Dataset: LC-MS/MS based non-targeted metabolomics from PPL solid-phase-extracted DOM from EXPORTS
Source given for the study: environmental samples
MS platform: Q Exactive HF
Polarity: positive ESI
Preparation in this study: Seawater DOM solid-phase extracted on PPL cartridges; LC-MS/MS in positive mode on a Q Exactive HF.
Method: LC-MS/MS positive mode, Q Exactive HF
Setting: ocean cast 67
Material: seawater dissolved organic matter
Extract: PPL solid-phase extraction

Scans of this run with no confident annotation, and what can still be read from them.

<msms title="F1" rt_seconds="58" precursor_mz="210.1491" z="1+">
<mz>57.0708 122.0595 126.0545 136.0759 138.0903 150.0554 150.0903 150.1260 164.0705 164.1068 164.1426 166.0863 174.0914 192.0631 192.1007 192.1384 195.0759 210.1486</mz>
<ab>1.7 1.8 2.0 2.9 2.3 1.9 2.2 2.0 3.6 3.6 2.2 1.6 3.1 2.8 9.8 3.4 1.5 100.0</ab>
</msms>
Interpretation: The ion is C12H20NO2+. This scan alone may not settle the call.

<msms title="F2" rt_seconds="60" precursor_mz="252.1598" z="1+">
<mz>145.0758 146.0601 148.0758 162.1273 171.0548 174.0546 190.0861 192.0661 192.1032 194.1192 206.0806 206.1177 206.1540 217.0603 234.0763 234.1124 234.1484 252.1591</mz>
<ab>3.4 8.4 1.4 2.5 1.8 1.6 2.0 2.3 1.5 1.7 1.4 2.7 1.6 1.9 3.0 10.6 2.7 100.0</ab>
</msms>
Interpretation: The ion is C14H22NO3+. This scan alone may not settle the call.

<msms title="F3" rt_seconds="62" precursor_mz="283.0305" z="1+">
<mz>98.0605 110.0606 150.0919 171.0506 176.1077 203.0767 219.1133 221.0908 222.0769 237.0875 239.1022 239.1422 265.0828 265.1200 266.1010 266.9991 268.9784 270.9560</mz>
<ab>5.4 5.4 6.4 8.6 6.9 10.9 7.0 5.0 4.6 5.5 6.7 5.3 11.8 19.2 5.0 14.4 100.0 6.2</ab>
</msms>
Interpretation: Unknown.

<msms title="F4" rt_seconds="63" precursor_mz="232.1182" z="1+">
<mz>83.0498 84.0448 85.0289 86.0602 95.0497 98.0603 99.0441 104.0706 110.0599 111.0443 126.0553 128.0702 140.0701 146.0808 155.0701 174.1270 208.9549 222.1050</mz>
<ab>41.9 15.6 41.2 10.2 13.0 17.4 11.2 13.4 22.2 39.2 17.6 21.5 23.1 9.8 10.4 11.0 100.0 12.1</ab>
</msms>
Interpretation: Tentative composition C10H18NO5+. This spectrum alone may not be enough to confirm it.
Annotated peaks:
- 83.0498 = C5H7O+ (C5H11NO4 lost)
- 84.0448 = C4H6NO+ (C6H12O4 lost)
- 85.0289 = C4H5O2+ (C6H13NO3 lost)
- 86.0602 = C4H8NO+ (C6H10O4 lost)
- 95.0497 = C6H7O+ (C4H11NO4 lost)
- 98.0603 = C5H8NO+ (C5H10O4 lost)
- 99.0441 = C5H7O2+ (C5H11NO3 lost)
- 104.0706 = C4H10NO2+ (C6H8O3 lost)
- 110.0599 = C6H8NO+ (C4H10O4 lost)
- 111.0443 = C6H7O2+ (C4H11NO3 lost)
- 126.0553 = C6H8NO2+ (C4H10O3 lost)
- 128.0702 = C6H10NO2+ (C4H8O3 lost)
- 140.0701 = C7H10NO2+ (C3H8O3 lost)
- 146.0808 = C6H12NO3+ (C4H6O2 lost)
- 155.0701 = C8H11O3+ (C2H7NO2 lost)

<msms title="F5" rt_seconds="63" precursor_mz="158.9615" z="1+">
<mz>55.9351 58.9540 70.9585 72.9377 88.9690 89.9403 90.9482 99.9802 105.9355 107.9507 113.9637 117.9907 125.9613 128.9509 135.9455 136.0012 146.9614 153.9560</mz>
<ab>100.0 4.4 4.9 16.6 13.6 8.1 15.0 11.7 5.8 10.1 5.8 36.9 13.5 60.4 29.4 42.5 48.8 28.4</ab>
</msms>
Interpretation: Likely inorganic or metal-containing ion.

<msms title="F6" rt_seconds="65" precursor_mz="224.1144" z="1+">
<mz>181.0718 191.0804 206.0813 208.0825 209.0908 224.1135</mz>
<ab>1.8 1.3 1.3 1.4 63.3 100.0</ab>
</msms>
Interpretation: Likely formula C9H13N5O2 ([M+H]+, ion C9H14N5O2+).
Annotated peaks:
- 209.0908 = C8H11N5O2+•
- 224.1135 = C9H14N5O2+ precursor
Possible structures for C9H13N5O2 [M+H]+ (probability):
- 8-(dimethylamino)-3,7-dimethylpurine-2,6-dione, CN(C)c1nc2c(c(=O)[nH]c(=O)n2C)n1C (13%)
- 8-(dimethylamino)-1,3-dimethyl-7H-purine-2,6-dione, CN(C)c1nc2c([nH]1)c(=O)n(C)c(=O)n2C (7%)
- CN(C)c1nc2[nH]c(=O)n(C)c(=O)c2n1C (in silico) (3%)
- something else (77%)

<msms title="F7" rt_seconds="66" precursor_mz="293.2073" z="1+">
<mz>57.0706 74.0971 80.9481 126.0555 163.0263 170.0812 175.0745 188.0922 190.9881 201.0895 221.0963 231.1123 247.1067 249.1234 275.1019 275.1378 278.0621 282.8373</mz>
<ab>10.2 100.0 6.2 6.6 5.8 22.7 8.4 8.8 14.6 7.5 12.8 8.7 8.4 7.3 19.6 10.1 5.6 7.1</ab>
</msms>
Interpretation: Tentative composition C13H29N2O5+. This ion alone may not settle the call.
Annotated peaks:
- 57.0706 = C4H9+
- 74.0971 = C4H12N+
- 126.0555 = C6H8NO2+ (C7H21NO3 lost)

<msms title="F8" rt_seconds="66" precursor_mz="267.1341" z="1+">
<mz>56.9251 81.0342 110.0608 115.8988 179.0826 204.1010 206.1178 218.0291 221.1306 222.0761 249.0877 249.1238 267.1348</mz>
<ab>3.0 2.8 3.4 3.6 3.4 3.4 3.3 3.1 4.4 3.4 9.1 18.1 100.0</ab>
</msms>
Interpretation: [M+H]+ of C13H18N2O4; best candidate, uncertain: COc1cc(OC)nc(C2CCCCC2C(=O)O)n1.
Annotated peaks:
- 81.0342 = C5H5O+ (C8H14N2O3 lost)
- 110.0608 = C6H8NO+ (C7H11NO3 lost)
- 179.0826 = C9H11N2O2+ (C4H8O2 lost)
- 206.1178 = C12H16NO2+ (CH3NO2 lost)
- 222.0761 = C11H12NO4+ (C2H7N lost)
- 249.1238 = C13H17N2O3+ (H2O lost)
- 267.1348 = C13H19N2O4+ precursor
Possible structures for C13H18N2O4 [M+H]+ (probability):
- COc1cc(OC)nc(C2CCCCC2C(=O)O)n1 (60%)
- something else (40%)
